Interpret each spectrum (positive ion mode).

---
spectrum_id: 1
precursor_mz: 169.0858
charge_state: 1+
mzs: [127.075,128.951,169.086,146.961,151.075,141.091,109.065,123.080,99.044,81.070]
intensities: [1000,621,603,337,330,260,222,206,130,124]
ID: Likely formula C9H12O3 ([M+H]+, ion C9H13O3+). RT = 96 s.
Assigned peaks: 81.070 = C6H9+ (C3H4O3 lost); 99.044 = C5H7O2+ (C4H6O lost); 109.065 = C7H9O+ (C2H4O2 lost); 123.080 = C8H11O+ (CH2O2 lost); 127.075 = C7H11O2+ (C2H2O lost); 141.091 = C8H13O2+ (CO lost); 151.075 = C9H11O2+ (H2O lost); 169.086 = precursor
Possible structures for C9H12O3 [M+H]+ (probability): 3-methyl-4,7-dioxooct-2-enal, CC(=O)CCC(=O)C(C)=CC=O (0.06); 3-acetyl-4-methylhex-3-ene-2,5-dione, CC(=O)C(C)=C(C(C)=O)C(C)=O (0.05); 4-acetylhept-3-ene-2,6-dione, CC(=O)C=C(CC(C)=O)C(C)=O (0.04); CC(=O)C1=C(C)OC2OCCC12 (0.04); not listed (0.81)

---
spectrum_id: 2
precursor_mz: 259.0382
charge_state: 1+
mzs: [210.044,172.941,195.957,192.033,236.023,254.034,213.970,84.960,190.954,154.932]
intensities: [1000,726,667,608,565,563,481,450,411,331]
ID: Formula: undetermined. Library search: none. RT = 96 s

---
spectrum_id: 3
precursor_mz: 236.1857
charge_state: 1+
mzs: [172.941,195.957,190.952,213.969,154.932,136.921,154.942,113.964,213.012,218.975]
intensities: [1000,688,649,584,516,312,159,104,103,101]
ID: Ion formula probably C11H26NO4+. Much of the strong signal is not assigned to this ion. RT = 108 s

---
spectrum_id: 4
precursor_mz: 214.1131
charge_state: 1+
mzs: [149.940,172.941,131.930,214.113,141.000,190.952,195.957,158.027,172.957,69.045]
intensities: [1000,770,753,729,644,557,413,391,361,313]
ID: Fragments with one fitting formula: 69.045 C3H5N2+. Formula: undetermined. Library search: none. RT = 113 s

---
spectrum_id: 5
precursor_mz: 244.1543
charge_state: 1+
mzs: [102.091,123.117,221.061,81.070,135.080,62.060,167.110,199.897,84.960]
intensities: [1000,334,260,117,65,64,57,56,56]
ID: Ion formula probably C12H22NO4+. RT = 115 s.
Assigned peaks: 62.060 = C2H8NO+; 81.070 = C6H9+; 102.091 = C5H12NO+; 123.117 = C9H15+; 135.080 = C9H11O+

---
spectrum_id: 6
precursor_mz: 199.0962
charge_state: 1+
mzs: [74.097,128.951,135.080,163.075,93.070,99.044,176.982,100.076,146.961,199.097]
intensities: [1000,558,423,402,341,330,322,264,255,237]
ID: Ion formula probably C10H15O4+. Much of the strong signal is not assigned to this ion. RT = 115 s

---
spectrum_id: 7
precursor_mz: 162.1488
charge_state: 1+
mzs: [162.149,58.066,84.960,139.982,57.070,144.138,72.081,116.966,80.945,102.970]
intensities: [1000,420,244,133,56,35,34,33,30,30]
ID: Fragments with one fitting formula: 144.138 C8H18NO+, 72.081 C4H10N+, 58.066 C3H8N+, 57.070 C4H9+. Formula: undetermined. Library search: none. RT = 118 s

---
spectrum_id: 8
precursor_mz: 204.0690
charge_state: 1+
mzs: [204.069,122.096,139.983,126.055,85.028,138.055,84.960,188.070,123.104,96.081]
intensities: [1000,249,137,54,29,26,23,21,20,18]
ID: Fragments with one fitting formula: 126.055 C6H8NO2+, 122.096 C8H12N+, 96.081 C6H10N+, 85.028 C4H5O2+. Formula: undetermined. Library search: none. RT = 119 s

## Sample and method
Organism: Mus musculus
Mass spectrometer: Q Exactive
Preparation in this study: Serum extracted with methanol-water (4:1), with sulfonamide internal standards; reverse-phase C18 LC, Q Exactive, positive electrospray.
Treatment: control (no sleep deprivation)
Extract: methanol-water (4:1)
Health: healthy
Material: serum
Method: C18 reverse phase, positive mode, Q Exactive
Strain: C57BL/6N
Project: ONR Primary - plasma
Keywords: sleep, GNPS, plasma, metabolomics
